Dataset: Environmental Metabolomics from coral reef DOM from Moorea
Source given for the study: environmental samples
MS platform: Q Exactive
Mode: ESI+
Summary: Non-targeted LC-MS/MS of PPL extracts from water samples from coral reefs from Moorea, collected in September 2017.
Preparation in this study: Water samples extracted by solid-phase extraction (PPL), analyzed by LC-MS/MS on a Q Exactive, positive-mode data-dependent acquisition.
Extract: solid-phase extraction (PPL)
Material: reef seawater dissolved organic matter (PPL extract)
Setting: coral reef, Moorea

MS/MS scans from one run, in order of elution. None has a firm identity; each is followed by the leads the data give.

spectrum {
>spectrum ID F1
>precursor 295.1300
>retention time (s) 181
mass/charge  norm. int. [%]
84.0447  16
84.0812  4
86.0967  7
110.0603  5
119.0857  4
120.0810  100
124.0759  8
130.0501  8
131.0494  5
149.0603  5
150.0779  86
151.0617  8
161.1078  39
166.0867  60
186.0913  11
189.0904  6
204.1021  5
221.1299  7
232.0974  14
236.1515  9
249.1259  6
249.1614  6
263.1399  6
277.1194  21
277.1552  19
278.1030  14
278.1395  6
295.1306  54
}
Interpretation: [M+H]+ of C14H18N2O5, probably Glutamylphenylalanine, NC(CCC(=O)NC(Cc1ccccc1)C(=O)O)C(=O)O. Class: Carboxylic acids and derivatives. (p = 0.76).
Ranked candidates for C14H18N2O5 [M+H]+: 76% Glutamylphenylalanine, NC(CCC(=O)NC(Cc1ccccc1)C(=O)O)C(=O)O; 24% not listed
Assigned peaks: 295.1306 = C14H19N2O5+ precursor; 278.1030 = C14H16NO5+ loss of NH3; 277.1194 = C14H17N2O4+ loss of H2O; 232.0974 = C13H14NO3+ loss of CH5NO2; 204.1021 = C12H14NO2+ loss of C2H5NO3; 189.0904 = C12H13O2+; 186.0913 = C12H12NO+; 166.0867 = C9H12NO2+ (piece *NC(Cc1ccccc1)C(=O)O); 161.1078 = C10H13N2+; 149.0603 = C9H9O2+ (piece *C(Cc1ccccc1)C(=O)O); 131.0494 = C9H7O+; 130.0501 = C5H8NO3+ (piece *C(=O)CCC(N)C(=O)O); 124.0759 = C7H10NO+; 120.0810 = C8H10N+ phenylalanine immonium; 119.0857 = C9H11+; 110.0603 = C6H8NO+; 86.0967 = C5H12N+; 84.0812 = C5H10N+; 84.0447 = C4H6NO+

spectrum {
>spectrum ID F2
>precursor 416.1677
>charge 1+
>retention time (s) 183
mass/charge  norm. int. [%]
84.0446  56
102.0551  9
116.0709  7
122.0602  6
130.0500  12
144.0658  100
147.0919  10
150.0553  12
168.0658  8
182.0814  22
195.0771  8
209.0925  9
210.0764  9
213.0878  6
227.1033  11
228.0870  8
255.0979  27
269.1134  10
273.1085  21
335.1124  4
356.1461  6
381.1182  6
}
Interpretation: Tentative formulas, best first: C17H26N3O9+ 0.70. If right, neutral C17H25N3O9, [M+H]+. Under C17H26N3O9+: assigned ions: 356.1461 C15H22N3O7+, 273.1085 C11H17N2O6+, 269.1134 C12H17N2O5+, 255.0979 C11H15N2O5+, 228.0870 C10H14NO5+, 227.1033 C10H15N2O4+, 213.0878 C9H13N2O4+, 210.0764 C10H12NO4+, 209.0925 C10H13N2O3+, 195.0771 C9H11N2O3+, 182.0814 C9H12NO3+, 168.0658 C8H10NO3+, 150.0553 C8H8NO2+, 147.0919 C9H11N2+, 144.0658 C6H10NO3+, 130.0500 C5H8NO3+, 122.0602 C7H8NO+, 116.0709 C5H10NO2+, 102.0551 C4H8NO2+, 84.0446 C4H6NO+. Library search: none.

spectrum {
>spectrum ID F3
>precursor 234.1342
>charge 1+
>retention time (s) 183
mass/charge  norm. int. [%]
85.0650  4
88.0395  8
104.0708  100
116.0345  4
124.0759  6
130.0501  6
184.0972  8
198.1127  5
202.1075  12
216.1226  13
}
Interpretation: Tentatively Methyl pantothenate, COC(=O)CCNC(=O)C(O)C(C)(C)CO (C10H19NO5, [M+H]+). Class: Carboxylic acids and derivatives. (p = 0.64).
Ranked candidates for C10H19NO5 [M+H]+: 64% Methyl pantothenate, COC(=O)CCNC(=O)C(O)C(C)(C)CO; 36% not listed
Assigned peaks: 216.1226 = C10H18NO4+ loss of H2O; 202.1075 = C9H16NO4+ loss of CH4O; 198.1127 = C10H16NO3+ loss of 2 H2O; 184.0972 = C9H14NO3+ loss of CH6O2; 130.0501 = C5H8NO3+; 124.0759 = C7H10NO+; 116.0345 = C4H6NO3+; 104.0708 = C4H10NO2+; 88.0395 = C3H6NO2+; 85.0650 = C5H9O+

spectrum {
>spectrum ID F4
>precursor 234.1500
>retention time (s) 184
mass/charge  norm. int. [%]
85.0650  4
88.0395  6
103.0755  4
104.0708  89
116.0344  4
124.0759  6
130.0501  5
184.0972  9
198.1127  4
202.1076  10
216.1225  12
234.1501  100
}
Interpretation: Ion formula probably C14H20NO2+. (p = 0.88).
Assigned peaks: 234.1501 = C14H20NO2+ precursor; 124.0759 = C7H10NO+; 104.0708 = C4H10NO2+; 103.0755 = C5H11O2+; 88.0395 = C3H6NO2+; 85.0650 = C5H9O+

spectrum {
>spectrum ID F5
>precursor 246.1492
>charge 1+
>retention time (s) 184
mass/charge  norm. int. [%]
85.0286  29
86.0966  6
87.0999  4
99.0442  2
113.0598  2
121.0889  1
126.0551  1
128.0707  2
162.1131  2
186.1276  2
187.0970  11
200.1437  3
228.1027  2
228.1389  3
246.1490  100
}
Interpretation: Ion C15H20NO2+, likely [M+H]+ of C15H19NO2; structure open. (p = 0.73).
Assigned peaks: 246.1490 = C15H20NO2+ precursor; 228.1389 = C15H18NO+ loss of H2O; 200.1437 = C14H18N+ loss of CH2O2; 186.1276 = C13H16N+ loss of C2H4O2; 128.0707 = C6H10NO2+; 126.0551 = C6H8NO2+; 113.0598 = C6H9O2+; 99.0442 = C5H7O2+; 86.0966 = C5H12N+; 85.0286 = C4H5O2+

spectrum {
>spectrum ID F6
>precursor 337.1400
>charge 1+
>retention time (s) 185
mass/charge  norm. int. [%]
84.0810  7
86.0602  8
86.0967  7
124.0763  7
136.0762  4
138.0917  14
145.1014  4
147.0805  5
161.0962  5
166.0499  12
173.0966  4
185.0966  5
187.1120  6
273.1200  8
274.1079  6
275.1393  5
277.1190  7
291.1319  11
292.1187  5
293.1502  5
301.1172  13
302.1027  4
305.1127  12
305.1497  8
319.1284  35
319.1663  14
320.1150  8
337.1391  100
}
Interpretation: Ion formula probably C16H21N2O6+. (p = 0.65).
Assigned peaks: 337.1391 = C16H21N2O6+ precursor; 319.1284 = C16H19N2O5+ loss of H2O; 305.1127 = C15H17N2O5+ loss of CH4O; 302.1027 = C16H16NO5+ loss of H2O + NH3; 293.1502 = C15H21N2O4+ loss of CO2; 292.1187 = C15H18NO5+ loss of CH3NO; 277.1190 = C14H17N2O4+ loss of C2H4O2; 275.1393 = C15H19N2O3+ loss of CH2O3; 274.1079 = C15H16NO4+ loss of CH5NO2; 187.1120 = C13H15O+; 185.0966 = C13H13O+; 173.0966 = C12H13O+; 166.0499 = C8H8NO3+; 161.0962 = C11H13O+; 147.0805 = C10H11O+; 145.1014 = C11H13+; 138.0917 = C8H12NO+; 136.0762 = C8H10NO+; 124.0763 = C7H10NO+; 86.0967 = C5H12N+; 86.0602 = C4H8NO+; 84.0810 = C5H10N+

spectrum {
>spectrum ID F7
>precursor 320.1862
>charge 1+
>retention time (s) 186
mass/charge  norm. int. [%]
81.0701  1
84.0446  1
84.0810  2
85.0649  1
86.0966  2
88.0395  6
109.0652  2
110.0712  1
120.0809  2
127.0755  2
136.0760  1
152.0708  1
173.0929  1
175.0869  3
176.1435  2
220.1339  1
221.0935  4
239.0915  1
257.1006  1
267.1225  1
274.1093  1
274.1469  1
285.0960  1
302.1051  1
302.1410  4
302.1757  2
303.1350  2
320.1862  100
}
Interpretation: Ion C18H26NO4+, likely [M+H]+ of C18H25NO4; structure open. A better scan would help confirm this. (p = 0.77).
Assigned peaks: 320.1862 = C18H26NO4+ precursor; 302.1757 = C18H24NO3+ loss of H2O; 220.1339 = C13H18NO2+; 176.1435 = C12H18N+; 152.0708 = C8H10NO2+; 136.0760 = C8H10NO+; 127.0755 = C7H11O2+; 120.0809 = C8H10N+; 109.0652 = C7H9O+; 88.0395 = C3H6NO2+; 86.0966 = C5H12N+; 85.0649 = C5H9O+; 84.0810 = C5H10N+; 84.0446 = C4H6NO+; 81.0701 = C6H9+

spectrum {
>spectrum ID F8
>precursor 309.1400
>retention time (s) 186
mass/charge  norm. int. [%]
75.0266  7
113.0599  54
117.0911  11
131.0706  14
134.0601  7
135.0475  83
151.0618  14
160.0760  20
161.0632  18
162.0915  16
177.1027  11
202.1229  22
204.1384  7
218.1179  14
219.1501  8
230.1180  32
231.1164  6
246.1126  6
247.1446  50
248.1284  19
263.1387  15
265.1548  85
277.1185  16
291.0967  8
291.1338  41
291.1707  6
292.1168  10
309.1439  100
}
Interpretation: Likely calcium adduct ion: CaC10H27N3O3S+. (p = 0.53)
